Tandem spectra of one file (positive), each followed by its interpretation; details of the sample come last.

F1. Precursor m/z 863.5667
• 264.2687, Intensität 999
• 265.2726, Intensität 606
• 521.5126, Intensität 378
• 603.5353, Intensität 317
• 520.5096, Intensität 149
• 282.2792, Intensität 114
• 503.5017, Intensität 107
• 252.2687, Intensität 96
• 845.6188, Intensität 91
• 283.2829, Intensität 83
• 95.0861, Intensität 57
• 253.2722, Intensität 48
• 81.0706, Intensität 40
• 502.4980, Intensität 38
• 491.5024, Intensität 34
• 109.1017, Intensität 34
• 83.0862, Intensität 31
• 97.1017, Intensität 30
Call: Best ion formula, uncertain: C45H84O13P+. A better scan would help confirm this. Much of the strong signal is not assigned to this ion. The spectrum may be mixed. Observed at 8.1 min. Collision energy 25.

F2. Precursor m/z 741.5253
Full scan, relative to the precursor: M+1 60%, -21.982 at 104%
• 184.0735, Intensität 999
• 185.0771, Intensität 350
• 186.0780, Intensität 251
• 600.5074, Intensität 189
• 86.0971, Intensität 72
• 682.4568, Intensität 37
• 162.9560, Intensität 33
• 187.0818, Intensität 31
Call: Composition C41H75NO8P+; not identified further. What was isolated is the M+1 isotope of that ion. Observed at 8.2 min. Collision energy 25.

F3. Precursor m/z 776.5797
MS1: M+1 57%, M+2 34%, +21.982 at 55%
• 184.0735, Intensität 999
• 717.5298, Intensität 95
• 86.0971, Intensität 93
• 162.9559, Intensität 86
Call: C42H83NO9P+; most likely C42H82NO9P as [M+H]+. No structure assigned. Observed at 8.2 min. Collision energy 25.
Assigned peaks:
184.0735 = C5H15NO4P+
86.0971 = C5H12N+

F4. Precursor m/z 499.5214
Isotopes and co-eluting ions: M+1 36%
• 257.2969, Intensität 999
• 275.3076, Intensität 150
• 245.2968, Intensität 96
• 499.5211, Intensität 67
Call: Formula candidates: C31H67N2O2+ (50% of fragment height). Observed at 8.3 min. Collision energy 25.

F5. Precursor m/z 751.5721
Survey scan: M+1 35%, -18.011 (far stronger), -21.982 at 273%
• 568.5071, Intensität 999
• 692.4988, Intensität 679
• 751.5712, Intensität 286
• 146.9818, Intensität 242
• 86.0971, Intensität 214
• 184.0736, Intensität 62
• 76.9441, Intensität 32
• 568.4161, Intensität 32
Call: Composition C41H81N2NaO6P+; not identified further. Observed at 8.3 min. Collision energy 25.

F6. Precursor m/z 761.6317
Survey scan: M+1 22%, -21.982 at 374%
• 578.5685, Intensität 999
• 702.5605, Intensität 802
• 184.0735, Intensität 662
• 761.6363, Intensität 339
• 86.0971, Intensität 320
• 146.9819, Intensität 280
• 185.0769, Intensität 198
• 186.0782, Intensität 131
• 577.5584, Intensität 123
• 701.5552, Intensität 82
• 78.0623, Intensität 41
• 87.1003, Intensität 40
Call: Mass differences fit C3H9N to 702.5605. By mass alone: 86.0971 C5H12N+. Observed at 8.4 min. Collision energy 25.

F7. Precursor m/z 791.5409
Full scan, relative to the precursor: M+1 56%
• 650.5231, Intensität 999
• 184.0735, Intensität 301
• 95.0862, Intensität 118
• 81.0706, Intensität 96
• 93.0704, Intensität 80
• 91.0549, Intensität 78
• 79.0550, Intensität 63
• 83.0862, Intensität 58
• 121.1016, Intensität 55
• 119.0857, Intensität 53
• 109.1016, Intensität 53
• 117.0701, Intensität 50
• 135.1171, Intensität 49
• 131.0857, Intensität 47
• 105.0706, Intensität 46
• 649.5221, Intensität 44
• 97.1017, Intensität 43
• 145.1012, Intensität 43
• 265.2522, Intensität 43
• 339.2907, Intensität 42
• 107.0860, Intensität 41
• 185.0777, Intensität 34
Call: Composition C45H77NO8P+; not identified further. What was isolated is the M+1 isotope of that ion. Observed at 8.4 min. Collision energy 25.

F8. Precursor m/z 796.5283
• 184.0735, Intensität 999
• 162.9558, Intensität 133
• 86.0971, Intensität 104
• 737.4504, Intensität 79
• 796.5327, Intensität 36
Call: Probably PC 34:2, C42H80NO8P, as [M+K]+. Another ion of the same compound would help confirm this. The spectrum may be mixed. Observed at 8.5 min. Collision energy 25.
Assigned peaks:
796.5327 = precursor
162.9558 = C2H5KO4P+
86.0971 = C5H12N+

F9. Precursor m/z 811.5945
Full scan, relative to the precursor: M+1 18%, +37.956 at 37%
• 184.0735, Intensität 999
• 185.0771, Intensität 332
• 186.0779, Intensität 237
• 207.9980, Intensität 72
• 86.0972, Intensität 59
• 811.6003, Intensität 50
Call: Best ion formula, uncertain: C45H84N2O8P+. Another ion of the same compound would help confirm this. Observed at 8.5 min. Collision energy 25.
Assigned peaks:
811.6003 = precursor
184.0735 = C5H15NO4P+
86.0972 = C5H12N+

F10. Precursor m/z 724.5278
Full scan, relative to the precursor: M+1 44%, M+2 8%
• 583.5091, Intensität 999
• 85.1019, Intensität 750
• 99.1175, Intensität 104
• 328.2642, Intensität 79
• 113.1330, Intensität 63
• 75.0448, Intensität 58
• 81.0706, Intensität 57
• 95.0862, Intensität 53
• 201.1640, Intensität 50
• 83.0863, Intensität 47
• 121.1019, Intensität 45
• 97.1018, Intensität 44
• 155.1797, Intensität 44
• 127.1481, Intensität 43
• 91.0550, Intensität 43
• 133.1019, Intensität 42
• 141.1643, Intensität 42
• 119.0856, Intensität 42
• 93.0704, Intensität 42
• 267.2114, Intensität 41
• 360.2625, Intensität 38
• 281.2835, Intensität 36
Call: Composition C41H75NO7P+; not identified further. Observed at 8.6 min. Collision energy 25.

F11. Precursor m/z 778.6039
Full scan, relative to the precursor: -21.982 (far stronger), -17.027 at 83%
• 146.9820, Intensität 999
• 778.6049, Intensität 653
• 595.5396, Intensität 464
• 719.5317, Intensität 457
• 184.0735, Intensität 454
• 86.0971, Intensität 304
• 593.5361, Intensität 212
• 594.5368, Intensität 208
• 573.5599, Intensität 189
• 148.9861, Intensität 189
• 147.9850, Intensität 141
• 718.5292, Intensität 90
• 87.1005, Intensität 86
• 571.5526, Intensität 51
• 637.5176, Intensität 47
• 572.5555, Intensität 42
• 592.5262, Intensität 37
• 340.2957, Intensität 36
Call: Mass differences fit C3H9N to 719.5317. By mass alone: 86.0971 C5H12N+. Observed at 8.9 min. Collision energy 25.

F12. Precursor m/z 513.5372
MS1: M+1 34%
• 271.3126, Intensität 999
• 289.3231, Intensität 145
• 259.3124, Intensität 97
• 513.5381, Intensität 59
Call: Formula candidates: C32H69N2O2+ (62% of fragment height). Observed at 8.9 min. Collision energy 25.

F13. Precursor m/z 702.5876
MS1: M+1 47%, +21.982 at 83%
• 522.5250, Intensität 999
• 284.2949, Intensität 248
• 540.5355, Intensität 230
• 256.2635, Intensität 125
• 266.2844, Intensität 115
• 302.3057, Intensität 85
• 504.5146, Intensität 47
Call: Composition C40H80NO8+; not identified further. Observed at 8.9 min. Collision energy 25.

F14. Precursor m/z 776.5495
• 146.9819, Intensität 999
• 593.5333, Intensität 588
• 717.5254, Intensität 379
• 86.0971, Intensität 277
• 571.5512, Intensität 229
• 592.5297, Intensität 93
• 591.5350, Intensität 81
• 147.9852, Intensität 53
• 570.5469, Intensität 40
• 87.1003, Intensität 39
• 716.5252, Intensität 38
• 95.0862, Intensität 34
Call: Best ion formula, uncertain: C45H77NO7P+. What was isolated is the M+2 isotope of that ion. The spectrum may be mixed. Observed at 9.0 min. Collision energy 25.

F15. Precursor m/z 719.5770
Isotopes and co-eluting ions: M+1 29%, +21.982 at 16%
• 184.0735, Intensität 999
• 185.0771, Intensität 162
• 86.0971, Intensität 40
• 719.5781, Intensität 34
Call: Probably PC O-32:1, C40H80NO7P, as [M+H]+. What was isolated is the M+1 isotope of that ion. Observed at 9.0 min. Collision energy 25.

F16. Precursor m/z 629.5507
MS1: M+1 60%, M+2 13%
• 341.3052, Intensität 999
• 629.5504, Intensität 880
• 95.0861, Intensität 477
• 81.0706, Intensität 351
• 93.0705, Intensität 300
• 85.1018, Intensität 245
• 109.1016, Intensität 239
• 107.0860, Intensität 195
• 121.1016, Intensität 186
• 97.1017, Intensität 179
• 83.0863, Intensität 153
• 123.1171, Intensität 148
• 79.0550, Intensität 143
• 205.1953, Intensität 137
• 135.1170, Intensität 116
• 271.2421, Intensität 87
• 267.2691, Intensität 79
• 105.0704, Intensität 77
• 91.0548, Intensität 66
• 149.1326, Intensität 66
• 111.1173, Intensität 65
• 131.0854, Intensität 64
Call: Best ion formula, uncertain: C41H73O4+. Observed at 9.0 min. Collision energy 25.
Assigned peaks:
629.5504 = precursor
267.2691 = C18H35O+
205.1953 = C15H25+
149.1326 = C11H17+
135.1170 = C10H15+
131.0854 = C10H11+
123.1171 = C9H15+
121.1016 = C9H13+
111.1173 = C8H15+
109.1016 = C8H13+
107.0860 = C8H11+
105.0704 = C8H9+
97.1017 = C7H13+
95.0861 = C7H11+
93.0705 = C7H9+
91.0548 = C7H7+
85.1018 = C6H13+
83.0863 = C6H11+
81.0706 = C6H9+
79.0550 = C6H7+

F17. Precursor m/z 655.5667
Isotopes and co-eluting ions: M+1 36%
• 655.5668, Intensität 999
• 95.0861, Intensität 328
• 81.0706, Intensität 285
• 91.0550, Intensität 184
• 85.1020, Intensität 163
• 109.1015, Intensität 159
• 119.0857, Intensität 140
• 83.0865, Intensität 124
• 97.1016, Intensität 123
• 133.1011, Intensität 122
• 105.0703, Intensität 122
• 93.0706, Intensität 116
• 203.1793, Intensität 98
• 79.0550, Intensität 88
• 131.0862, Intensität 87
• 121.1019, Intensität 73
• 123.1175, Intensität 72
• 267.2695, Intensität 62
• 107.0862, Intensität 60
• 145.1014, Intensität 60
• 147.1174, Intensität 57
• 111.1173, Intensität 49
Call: Best ion formula, uncertain: C43H75O4+. Observed at 9.0 min. Collision energy 25.
Assigned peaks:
655.5668 = precursor
267.2695 = C18H35O+
147.1174 = C11H15+
145.1014 = C11H13+
133.1011 = C10H13+
131.0862 = C10H11+
123.1175 = C9H15+
121.1019 = C9H13+
119.0857 = C9H11+
111.1173 = C8H15+
109.1015 = C8H13+
107.0862 = C8H11+
105.0703 = C8H9+
97.1016 = C7H13+
95.0861 = C7H11+
93.0706 = C7H9+
91.0550 = C7H7+
85.1020 = C6H13+
83.0865 = C6H11+
81.0706 = C6H9+
79.0550 = C6H7+

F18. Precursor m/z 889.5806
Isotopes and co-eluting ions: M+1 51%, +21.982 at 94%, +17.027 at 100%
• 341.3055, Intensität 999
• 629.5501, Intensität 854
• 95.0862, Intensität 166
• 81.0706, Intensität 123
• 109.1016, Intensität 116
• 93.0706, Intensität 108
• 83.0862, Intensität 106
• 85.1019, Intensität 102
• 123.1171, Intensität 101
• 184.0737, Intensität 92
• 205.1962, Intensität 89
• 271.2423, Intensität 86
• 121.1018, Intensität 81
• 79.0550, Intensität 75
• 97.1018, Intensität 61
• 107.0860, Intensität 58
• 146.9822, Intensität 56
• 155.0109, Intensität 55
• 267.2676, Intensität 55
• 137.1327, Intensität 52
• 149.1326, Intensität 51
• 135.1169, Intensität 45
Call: Composition C47H86O13P+; not identified further. Observed at 9.0 min. Collision energy 25.

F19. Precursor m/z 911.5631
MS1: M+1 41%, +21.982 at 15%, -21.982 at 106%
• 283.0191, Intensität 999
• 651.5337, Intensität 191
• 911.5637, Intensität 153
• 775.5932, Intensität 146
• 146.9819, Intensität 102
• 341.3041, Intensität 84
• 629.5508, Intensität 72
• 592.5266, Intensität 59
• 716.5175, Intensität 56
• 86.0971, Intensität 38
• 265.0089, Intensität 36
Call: Composition C47H85NaO13P+; not identified further. Another ion of the same compound would help confirm this. Observed at 9.0 min. Collision energy 25.

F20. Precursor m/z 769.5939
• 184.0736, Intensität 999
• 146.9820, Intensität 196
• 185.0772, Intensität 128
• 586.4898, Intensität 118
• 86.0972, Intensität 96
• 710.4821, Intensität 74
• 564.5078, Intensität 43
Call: Probably PC O-36:4, C44H82NO7P, as [M+H]+. What was isolated is the M+1 isotope of that ion. The spectrum may be mixed. Observed at 9.0 min. Collision energy 25.

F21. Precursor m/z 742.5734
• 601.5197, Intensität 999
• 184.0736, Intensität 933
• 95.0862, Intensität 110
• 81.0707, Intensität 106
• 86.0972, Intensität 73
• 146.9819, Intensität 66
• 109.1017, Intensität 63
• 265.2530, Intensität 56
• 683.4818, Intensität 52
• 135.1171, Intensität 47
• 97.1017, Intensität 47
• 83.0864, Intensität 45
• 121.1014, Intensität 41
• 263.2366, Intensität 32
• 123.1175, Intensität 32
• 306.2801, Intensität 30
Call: Best ion formula, uncertain: C42H81NO7P+. The spectrum may be mixed. Observed at 9.0 min. Collision energy 25.
Assigned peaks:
265.2530 = C18H33O+
184.0736 = C5H15NO4P+
135.1171 = C10H15+
121.1014 = C9H13+
109.1017 = C8H13+
97.1017 = C7H13+
95.0862 = C7H11+
86.0972 = C5H12N+
83.0864 = C6H11+
81.0707 = C6H9+

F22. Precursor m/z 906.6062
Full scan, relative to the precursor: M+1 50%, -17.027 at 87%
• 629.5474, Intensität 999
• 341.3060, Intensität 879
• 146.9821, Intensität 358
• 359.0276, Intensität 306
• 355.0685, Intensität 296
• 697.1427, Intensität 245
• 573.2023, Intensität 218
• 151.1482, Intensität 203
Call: Probably PI 38:3, C47H85O13P, as [M+NH4]+. Observed at 9.0 min. Collision energy 25.
Assigned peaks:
341.3060 = C21H41O3+
151.1482 = C11H19+

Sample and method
Species: Homo sapiens
Acquired on: Thermo Q Exactive Orbitrap
Method: positive ion mode
Medium: DMEM with 10% fetal bovine serum
Material: renal cancer cells
Strain: RCC4
Genotype: STBD1 knockdown (shSTBD1)
Extract: methanol-chloroform lipid extraction
Project: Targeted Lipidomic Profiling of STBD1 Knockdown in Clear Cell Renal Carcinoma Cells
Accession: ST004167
